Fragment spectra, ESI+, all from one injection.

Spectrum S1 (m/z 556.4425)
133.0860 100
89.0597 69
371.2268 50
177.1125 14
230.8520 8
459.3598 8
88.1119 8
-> Likely Octaethylene glycol monododecyl ether, CCCCCCCCCCCCOCCOCCOCCOCCOCCOCCOCCOCCO or a close isomer (C28H58O9, [M+NH4]+). Likely class: Organooxygen compounds. Estimated probability 0.75.
Ranked candidates for C28H58O9 [M+NH4]+: Octaethylene glycol monododecyl ether, CCCCCCCCCCCCOCCOCCOCCOCCOCCOCCOCCOCCO (0.75); other (0.25)

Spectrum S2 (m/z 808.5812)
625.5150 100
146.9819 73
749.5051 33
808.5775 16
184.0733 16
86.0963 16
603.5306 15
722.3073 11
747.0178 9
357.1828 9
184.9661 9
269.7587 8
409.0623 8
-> Fragment formulas: 146.9819 C2H5NaO4P+, 86.0963 C5H12N+. Likely formula C44H84NO8P ([M+Na]+, ion C44H84NNaO8P+). Estimated probability 0.70.

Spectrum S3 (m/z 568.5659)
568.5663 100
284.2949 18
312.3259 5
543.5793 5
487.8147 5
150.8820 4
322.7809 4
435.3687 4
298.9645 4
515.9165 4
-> Main product ions: 312.3259 C20H42NO+, 284.2949 C18H38NO+. A weak lead: Cer 36:0;O2, C36H73NO3, [M+H]+.

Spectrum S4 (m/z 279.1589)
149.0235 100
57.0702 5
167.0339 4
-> [M+H]+ of C16H22O4; best candidate, uncertain: MEHP, CCCCC(CC)COC(=O)c1ccccc1C(=O)O. Estimated probability 0.66.
Ranked candidates for C16H22O4 [M+H]+: MEHP, CCCCC(CC)COC(=O)c1ccccc1C(=O)O (0.66); Octyl hydrogen phthalate, CCCCCCCCOC(=O)c1ccccc1C(=O)O (0.04); other (0.30)

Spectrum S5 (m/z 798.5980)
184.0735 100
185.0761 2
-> Ion formula probably C45H85NO8P+. Likely class: Glycerophospholipids. Estimated probability 0.89.

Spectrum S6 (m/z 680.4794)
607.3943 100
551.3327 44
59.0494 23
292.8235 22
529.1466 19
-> [M+NH4]+ of C42H63O4P; best candidate, uncertain: Tris(2,4-di-tert-butylphenyl)phosphate, CC(C)(C)c1ccc(OP(=O)(Oc2ccc(C(C)(C)C)cc2C(C)(C)C)Oc2ccc(C(C)(C)C)cc2C(C)(C)C)c(C(C)(C)C)c1. Estimated probability 0.65.
Ranked candidates for C42H63O4P [M+NH4]+: Tris(2,4-di-tert-butylphenyl)phosphate, CC(C)(C)c1ccc(OP(=O)(Oc2ccc(C(C)(C)C)cc2C(C)(C)C)Oc2ccc(C(C)(C)C)cc2C(C)(C)C)c(C(C)(C)C)c1 (0.65); other (0.35)

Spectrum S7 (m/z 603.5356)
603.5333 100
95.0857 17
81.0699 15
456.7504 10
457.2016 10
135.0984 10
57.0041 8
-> Main product ions: 95.0857 C7H11+, 81.0699 C6H9+. Ion formula probably C39H71O4+.

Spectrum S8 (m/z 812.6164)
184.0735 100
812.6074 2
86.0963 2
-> Likely formula C46H86NO8P ([M+H]+, ion C46H87NO8P+). Likely class: Glycerophospholipids. Estimated probability 0.89.

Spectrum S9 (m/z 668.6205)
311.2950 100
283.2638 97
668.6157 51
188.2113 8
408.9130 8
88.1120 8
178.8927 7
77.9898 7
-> Ion formula probably C41H82NO5+. This scan alone may not settle the call. Estimated probability 0.75.

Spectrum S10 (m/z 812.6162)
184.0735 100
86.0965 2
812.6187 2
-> Likely formula C46H86NO8P ([M+H]+, ion C46H87NO8P+). Estimated probability 0.89.

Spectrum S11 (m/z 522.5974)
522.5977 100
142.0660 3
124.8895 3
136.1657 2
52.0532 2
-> The ion is C36H76N+.

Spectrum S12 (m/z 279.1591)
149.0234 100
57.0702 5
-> Fragment formulas: 149.0234 C8H5O3+, 57.0702 C4H9+. Likely formula C16H22O4 ([M+H]+, ion C16H23O4+). Likely class: Benzene and substituted derivatives. Estimated probability 0.78.
Ranked candidates for C16H22O4 [M+H]+: Diisobutyl phthalate, CC(C)COC(=O)c1ccccc1C(=O)OCC(C)C (0.30); Dibutyl phthalate, CCCCOC(=O)c1ccccc1C(=O)OCCCC (0.10); Octyl hydrogen phthalate, CCCCCCCCOC(=O)c1ccccc1C(=O)O (0.09); other (0.51)

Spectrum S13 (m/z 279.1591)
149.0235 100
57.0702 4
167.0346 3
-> Main product ions: 149.0235 C8H5O3+, 57.0702 C4H9+. [M+H]+ of C16H22O4; best candidate, uncertain: MEHP, CCCCC(CC)COC(=O)c1ccccc1C(=O)O. Likely class: Benzene and substituted derivatives. Estimated probability 0.66.
Ranked candidates for C16H22O4 [M+H]+: MEHP, CCCCC(CC)COC(=O)c1ccccc1C(=O)O (0.66); Octyl hydrogen phthalate, CCCCCCCCOC(=O)c1ccccc1C(=O)O (0.04); other (0.30)

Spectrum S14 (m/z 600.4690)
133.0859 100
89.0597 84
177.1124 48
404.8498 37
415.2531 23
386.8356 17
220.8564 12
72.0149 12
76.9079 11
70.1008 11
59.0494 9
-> Likely Polidocanol, CCCCCCCCCCCCOCCOCCOCCOCCOCCOCCOCCOCCOCCO or a close isomer (C30H62O10, [M+NH4]+). Estimated probability 0.86.
Ranked candidates for C30H62O10 [M+NH4]+: Polidocanol, CCCCCCCCCCCCOCCOCCOCCOCCOCCOCCOCCOCCOCCO (0.86); other (0.14)

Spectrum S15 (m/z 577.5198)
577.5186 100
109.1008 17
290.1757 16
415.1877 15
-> The ion is C37H69O4+. This scan alone may not settle the call.

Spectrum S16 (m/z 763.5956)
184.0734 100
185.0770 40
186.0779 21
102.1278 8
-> Ion formula probably C41H84N2O8P+. Estimated probability 0.68.

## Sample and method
Species: Homo sapiens
Acquired on: Thermo Q Exactive Orbitrap
Study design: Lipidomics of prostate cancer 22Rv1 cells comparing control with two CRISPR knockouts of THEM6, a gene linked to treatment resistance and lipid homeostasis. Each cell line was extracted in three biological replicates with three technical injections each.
Strain: 22Rv1
Material: prostate cancer cells
Genotype: wild type control
Extract: butanol-methanol 1:1
Sample: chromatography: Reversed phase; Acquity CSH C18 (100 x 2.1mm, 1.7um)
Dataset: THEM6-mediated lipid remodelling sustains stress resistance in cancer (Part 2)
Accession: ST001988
